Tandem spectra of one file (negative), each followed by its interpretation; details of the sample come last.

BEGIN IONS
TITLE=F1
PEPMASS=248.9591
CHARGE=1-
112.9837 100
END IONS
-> Reads as salt cluster ion (C4O4F6Na-). Observed at 0.7 min. CE 30.

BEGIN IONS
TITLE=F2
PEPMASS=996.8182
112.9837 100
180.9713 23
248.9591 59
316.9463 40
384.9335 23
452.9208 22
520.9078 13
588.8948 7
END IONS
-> Reads as salt cluster ion (C15H11O26F6Na12-). Observed at 0.7 min. CE 30.

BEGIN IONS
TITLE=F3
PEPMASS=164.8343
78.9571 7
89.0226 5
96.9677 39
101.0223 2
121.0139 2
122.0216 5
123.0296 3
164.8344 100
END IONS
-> Reads as inorganic or metal-containing ion. The spectrum may be mixed. Observed at 1.6 min. CE 30.

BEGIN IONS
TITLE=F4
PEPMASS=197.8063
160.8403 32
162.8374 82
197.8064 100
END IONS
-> Reads as inorganic or metal-containing ion. A better scan would help confirm this. Observed at 1.9 min. CE 30.

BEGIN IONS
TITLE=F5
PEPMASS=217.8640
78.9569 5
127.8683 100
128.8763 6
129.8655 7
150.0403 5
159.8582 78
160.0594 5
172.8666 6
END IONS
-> Reads as inorganic or metal-containing ion. Observed at 2.2 min. CE 30.

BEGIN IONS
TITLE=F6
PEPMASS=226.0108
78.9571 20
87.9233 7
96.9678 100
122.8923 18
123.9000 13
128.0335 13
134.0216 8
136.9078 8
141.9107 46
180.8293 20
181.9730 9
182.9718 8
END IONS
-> Reads as inorganic or metal-containing ion. Observed at 2.6 min. CE 30.

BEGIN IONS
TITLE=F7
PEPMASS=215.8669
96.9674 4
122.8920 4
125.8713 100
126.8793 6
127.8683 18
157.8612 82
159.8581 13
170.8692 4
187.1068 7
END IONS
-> Reads as inorganic or metal-containing ion. Observed at 2.7 min. CE 30.

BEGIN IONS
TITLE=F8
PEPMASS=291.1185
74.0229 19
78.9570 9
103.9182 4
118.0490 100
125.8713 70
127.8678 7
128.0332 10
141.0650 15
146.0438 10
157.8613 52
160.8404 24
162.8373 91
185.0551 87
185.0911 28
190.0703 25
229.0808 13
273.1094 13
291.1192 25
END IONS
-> Ion formula probably C11H19N2O7-. Observed at 2.8 min. CE 30.

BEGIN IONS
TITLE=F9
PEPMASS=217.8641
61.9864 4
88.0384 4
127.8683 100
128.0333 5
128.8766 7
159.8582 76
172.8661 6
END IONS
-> Reads as inorganic or metal-containing ion. Observed at 4.3 min. CE 30.

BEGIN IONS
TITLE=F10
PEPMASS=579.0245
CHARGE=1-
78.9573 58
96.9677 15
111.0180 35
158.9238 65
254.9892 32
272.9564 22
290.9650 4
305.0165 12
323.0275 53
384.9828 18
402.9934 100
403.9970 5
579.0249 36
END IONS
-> Composition C15H21N2O18P2-; not identified further. Observed at 5.5 min. CE 30.

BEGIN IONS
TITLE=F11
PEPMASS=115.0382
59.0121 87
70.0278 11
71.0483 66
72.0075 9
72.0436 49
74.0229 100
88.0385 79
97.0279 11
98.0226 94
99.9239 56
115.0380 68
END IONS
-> Losses from the precursor: H2O to 97.0279, CO2 to 71.0483. Observed at 6.7 min. CE 30.

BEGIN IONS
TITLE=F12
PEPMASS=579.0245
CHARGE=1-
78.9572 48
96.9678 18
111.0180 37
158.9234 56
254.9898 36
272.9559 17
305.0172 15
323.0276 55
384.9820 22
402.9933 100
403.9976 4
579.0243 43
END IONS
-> Composition C15H21N2O18P2-; not identified further. Observed at 7.0 min. CE 30.

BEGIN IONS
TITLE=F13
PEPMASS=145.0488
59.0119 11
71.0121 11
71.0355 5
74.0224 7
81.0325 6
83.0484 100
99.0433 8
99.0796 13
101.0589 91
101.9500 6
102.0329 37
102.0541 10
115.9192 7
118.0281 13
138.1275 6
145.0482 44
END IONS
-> Losses from the precursor: CO2 to 101.0589. Observed at 7.5 min. CE 30.

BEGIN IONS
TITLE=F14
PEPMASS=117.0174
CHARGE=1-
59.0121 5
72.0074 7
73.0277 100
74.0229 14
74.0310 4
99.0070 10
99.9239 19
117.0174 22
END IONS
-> Reads as inorganic or metal-containing ion. A better scan would help confirm this. Observed at 7.6 min. CE 30.

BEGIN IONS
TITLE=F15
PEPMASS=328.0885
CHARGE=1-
78.9571 19
96.9678 7
98.0227 8
102.0542 7
115.0857 6
124.0055 100
128.0334 83
134.0453 66
135.0293 5
146.0441 14 C5H8NO4-
150.0406 6
181.0600 14 C8H9N2O3-
194.0669 5 C7H8N5O2-
199.0708 47 C8H11N2O4-
282.0834 4
284.1241 5
END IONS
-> Composition C11H14N5O7-; not identified further. Class: Purine nucleosides. Another ion of the same compound would help confirm this. Observed at 8.1 min. CE 30.

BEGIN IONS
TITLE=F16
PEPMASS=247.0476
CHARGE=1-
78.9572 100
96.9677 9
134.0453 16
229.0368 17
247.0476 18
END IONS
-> C8H12N2O5P-; most likely C8H13N2O5P as [M-H]-. No structure assigned. Much of the strong signal is not assigned to this ion. Observed at 8.2 min. CE 30.

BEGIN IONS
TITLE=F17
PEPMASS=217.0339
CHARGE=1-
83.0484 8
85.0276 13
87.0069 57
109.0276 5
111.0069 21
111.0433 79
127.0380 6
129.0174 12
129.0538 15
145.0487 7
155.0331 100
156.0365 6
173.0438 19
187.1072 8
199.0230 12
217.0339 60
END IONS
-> Ion formula probably C8H9O7-. Another ion of the same compound would help confirm this. Observed at 8.2 min. CE 30.

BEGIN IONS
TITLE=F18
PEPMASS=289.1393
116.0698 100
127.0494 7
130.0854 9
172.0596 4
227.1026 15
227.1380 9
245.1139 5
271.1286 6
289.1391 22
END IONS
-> Ion formula probably C12H21N2O6-. Observed at 8.3 min. CE 30.

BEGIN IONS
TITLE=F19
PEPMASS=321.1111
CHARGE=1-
74.0229 8
88.0385 4
127.0493 11 C5H7N2O2-
141.0648 6
148.0419 100 C5H10NO2S-
167.0808 5 C8H11N2O2-
204.0510 8
259.0748 52 C10H15N2O4S- (C2H6O2 lost)
259.1107 12 C11H19N2O3S- (CH2O3 lost)
260.0776 6
303.1002 16 C12H19N2O5S- (H2O lost)
321.1108 21 C12H21N2O6S- precursor
END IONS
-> C12H21N2O6S-; most likely C12H22N2O6S as [M-H]-. No structure assigned. Observed at 8.3 min. CE 30.

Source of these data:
Species: Homo sapiens
Sample: genotype: wild type (negative control shRNA); treatment: nicotinamide 10 mM for 6 h, then pyruvate deprivation; method: negative mode, HSS T3 reversed phase; strain: RKO; time: 72 h pyruvate deprivation; material: colorectal cancer cells
Study: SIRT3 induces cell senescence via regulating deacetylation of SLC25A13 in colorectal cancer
